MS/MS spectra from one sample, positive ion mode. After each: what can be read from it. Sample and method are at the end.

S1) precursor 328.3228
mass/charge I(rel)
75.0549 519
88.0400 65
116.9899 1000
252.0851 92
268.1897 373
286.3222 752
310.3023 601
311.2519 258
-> Ion formula probably C20H42NO2+. Much of the strong signal is not assigned to this ion. Elutes at 1890 s.

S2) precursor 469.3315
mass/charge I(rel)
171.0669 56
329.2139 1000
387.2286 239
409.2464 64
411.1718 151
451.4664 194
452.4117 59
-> Ion formula probably C28H46NaO4+. Estimated probability 0.68. Elutes at 1891 s.

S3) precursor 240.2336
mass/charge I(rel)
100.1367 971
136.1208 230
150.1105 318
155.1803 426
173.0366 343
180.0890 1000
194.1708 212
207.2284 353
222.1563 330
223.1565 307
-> Ion formula probably C15H30NO+. This scan alone may not settle the call. Much of the strong signal is not assigned to this ion. Elutes at 1892 s.

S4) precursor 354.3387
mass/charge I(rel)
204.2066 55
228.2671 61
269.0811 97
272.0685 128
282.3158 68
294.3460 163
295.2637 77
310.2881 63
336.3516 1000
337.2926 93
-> Ion formula probably C22H44NO2+. This scan alone may not settle the call. Much of the strong signal is not assigned to this ion. Elutes at 1895 s.

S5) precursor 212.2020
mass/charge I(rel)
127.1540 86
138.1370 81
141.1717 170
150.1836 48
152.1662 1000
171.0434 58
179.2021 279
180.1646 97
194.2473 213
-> Ion formula probably C13H26NO+. This scan alone may not settle the call. Much of the strong signal is not assigned to this ion. Elutes at 1896 s.

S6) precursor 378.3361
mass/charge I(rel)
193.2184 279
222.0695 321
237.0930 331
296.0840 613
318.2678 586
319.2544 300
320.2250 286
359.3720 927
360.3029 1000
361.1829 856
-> Ion formula probably C22H45NNaO2+. This ion alone may not settle the call. Much of the strong signal is not assigned to this ion. Elutes at 1896 s.

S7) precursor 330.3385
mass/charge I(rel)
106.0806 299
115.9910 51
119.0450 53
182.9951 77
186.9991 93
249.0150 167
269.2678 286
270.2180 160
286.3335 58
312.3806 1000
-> Ion formula probably C20H44NO2+. Much of the strong signal is not assigned to this ion. Elutes at 1898 s.

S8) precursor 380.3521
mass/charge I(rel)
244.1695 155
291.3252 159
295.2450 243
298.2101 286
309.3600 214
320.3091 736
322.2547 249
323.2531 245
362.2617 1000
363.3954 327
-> Ion formula probably C22H47NNaO2+. This ion alone may not settle the call. Much of the strong signal is not assigned to this ion. Elutes at 1899 s.

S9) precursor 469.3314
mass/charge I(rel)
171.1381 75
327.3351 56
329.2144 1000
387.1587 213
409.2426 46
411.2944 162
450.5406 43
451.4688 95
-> Ion formula probably C28H46NaO4+. This scan alone may not settle the call. Much of the strong signal is not assigned to this ion. Elutes at 1900 s.

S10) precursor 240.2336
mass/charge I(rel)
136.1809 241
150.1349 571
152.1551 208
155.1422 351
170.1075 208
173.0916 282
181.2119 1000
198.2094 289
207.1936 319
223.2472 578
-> Ion formula probably C15H30NO+. This scan alone may not settle the call. Much of the strong signal is not assigned to this ion. Elutes at 1902 s.

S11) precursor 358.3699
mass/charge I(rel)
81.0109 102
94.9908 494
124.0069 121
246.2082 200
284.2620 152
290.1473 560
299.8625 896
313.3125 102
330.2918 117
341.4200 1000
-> Precursor loses C2H7N to 313.3125. Ion formula probably C22H48NO2+. Elutes at 1903 s.

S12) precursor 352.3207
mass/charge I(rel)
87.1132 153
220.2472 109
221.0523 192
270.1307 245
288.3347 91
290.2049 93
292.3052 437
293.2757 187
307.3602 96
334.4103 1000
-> Ion formula probably C20H43NNaO2+. This ion alone may not settle the call. Much of the strong signal is not assigned to this ion. Elutes at 1904 s.

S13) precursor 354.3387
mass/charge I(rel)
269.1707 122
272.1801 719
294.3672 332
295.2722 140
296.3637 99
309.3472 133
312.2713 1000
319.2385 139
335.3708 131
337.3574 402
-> Ion formula probably C22H44NO2+. Much of the strong signal is not assigned to this ion. Elutes at 1904 s.

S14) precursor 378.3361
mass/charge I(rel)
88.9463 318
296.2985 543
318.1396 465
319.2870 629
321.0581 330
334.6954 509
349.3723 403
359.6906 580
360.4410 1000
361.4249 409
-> Ion formula C22H45NNaO2+; adduct and structure open. This ion alone may not settle the call. Much of the strong signal is not assigned to this ion. Elutes at 1906 s.

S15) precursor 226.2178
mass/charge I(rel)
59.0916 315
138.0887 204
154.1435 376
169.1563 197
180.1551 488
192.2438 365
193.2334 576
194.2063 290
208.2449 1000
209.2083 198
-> Ion formula probably C14H28NO+. This scan alone may not settle the call. Much of the strong signal is not assigned to this ion. Elutes at 1906 s.

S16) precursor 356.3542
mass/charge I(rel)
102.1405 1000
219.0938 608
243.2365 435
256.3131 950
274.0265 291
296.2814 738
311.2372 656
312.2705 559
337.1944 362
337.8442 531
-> Ion formula C22H46NO2+; adduct and structure open. Elutes at 1908 s.

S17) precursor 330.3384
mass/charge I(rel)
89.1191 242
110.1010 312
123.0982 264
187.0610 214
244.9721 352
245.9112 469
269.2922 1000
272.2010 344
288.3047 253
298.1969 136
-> Ion formula probably C20H44NO2+. Much of the strong signal is not assigned to this ion. Elutes at 1908 s.

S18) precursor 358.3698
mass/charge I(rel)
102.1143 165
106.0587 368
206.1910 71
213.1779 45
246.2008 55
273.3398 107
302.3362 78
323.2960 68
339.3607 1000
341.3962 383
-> Ion formula probably C22H48NO2+. Elutes at 1912 s.

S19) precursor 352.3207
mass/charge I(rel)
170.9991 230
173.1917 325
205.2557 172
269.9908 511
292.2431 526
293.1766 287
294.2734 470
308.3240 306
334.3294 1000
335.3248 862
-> Ion formula probably C20H43NNaO2+. This ion alone may not settle the call. Much of the strong signal is not assigned to this ion. Elutes at 1913 s.

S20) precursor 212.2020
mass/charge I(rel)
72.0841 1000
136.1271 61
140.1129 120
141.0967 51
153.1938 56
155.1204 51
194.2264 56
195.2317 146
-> Ion formula probably C13H26NO+. Much of the strong signal is not assigned to this ion. Elutes at 1915 s.

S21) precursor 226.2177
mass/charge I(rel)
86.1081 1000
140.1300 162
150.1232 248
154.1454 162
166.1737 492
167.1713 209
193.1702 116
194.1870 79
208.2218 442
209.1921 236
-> Precursor loses NH3 to 209.1921. Ion formula probably C14H28NO+. Much of the strong signal is not assigned to this ion. Elutes at 1916 s.

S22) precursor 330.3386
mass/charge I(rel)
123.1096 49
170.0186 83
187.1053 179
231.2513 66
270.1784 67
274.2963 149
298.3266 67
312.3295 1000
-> Ion formula probably C20H44NO2+. Elutes at 1917 s.

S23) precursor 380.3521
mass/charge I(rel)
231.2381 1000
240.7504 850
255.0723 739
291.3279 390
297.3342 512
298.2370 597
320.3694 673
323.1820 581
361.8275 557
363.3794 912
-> Ion formula probably C22H47NNaO2+. This ion alone may not settle the call. Much of the strong signal is not assigned to this ion. Elutes at 1918 s.

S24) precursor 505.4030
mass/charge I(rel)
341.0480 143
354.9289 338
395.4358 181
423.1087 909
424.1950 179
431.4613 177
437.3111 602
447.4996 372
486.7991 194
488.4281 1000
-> Ion formula probably C30H53N2O4+. This scan alone may not settle the call. Much of the strong signal is not assigned to this ion. Elutes at 1918 s.

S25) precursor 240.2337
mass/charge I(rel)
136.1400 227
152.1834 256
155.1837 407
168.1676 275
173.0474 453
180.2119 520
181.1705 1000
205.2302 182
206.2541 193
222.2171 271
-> Ion formula probably C15H30NO+. This scan alone may not settle the call. Much of the strong signal is not assigned to this ion. Elutes at 1921 s.

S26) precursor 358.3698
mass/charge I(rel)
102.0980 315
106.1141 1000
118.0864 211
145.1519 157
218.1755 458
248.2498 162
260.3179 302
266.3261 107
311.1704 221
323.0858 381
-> Ion formula probably C22H48NO2+. Elutes at 1922 s.

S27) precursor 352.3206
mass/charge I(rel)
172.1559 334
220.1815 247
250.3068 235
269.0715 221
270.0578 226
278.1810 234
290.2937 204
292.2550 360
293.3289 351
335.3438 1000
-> Ion formula probably C20H43NNaO2+. This ion alone may not settle the call. Much of the strong signal is not assigned to this ion. Elutes at 1922 s.

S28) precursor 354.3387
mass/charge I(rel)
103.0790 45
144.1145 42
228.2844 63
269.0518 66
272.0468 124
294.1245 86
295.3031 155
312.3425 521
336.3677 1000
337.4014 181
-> Ion formula probably C22H44NO2+. Much of the strong signal is not assigned to this ion. Elutes at 1923 s.

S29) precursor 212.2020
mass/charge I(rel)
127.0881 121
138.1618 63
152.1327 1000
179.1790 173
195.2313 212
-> Ion formula probably C13H26NO+. Much of the strong signal is not assigned to this ion. Elutes at 1924 s.

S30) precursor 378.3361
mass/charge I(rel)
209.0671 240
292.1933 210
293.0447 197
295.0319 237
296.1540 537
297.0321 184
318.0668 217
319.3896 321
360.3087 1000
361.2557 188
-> Ion formula C22H45NNaO2+; adduct and structure open. This ion alone may not settle the call. Much of the strong signal is not assigned to this ion. Elutes at 1925 s.

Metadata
Source: Homo sapiens
Mass spectrometer: LTQ Orbitrap Velos
Sample: strain: HEK293T; material: cells; treatment: viral protein NSP9 plasmid; time: 48 h
Data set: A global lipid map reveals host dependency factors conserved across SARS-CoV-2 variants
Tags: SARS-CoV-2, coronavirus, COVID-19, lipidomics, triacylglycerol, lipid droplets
